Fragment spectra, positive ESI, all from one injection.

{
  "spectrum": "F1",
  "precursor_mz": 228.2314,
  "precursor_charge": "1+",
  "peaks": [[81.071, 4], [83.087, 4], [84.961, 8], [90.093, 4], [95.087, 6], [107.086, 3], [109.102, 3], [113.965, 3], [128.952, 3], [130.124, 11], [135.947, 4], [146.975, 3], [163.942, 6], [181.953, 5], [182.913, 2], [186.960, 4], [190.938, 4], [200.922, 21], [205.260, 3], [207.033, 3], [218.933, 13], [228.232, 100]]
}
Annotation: Ion formula probably C14H30NO+. A better scan would help confirm this. It comes off at 38 s.

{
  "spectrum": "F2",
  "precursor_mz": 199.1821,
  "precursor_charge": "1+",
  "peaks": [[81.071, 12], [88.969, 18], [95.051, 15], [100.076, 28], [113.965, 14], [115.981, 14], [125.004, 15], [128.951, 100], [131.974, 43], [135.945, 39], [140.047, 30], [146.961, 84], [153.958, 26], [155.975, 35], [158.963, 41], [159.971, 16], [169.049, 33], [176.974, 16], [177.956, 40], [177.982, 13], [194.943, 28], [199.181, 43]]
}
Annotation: Reads as inorganic or metal-containing ion. A better scan would help confirm this. It comes off at 38 s.

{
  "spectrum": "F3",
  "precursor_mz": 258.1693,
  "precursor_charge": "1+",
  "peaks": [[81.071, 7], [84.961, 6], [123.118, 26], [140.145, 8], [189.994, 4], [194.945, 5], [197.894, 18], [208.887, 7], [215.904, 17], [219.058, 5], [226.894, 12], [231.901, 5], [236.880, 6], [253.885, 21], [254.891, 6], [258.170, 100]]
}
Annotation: Ion formula probably C13H24NO4+. It comes off at 38 s.

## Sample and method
Listed for the study as a whole: Homo sapiens, environmental samples
Mass spectrometer: Orbitrap (Q-Exactive)
Preparation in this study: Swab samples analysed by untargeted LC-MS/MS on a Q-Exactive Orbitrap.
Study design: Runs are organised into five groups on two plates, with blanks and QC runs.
Sample metadata: material: swab
Repository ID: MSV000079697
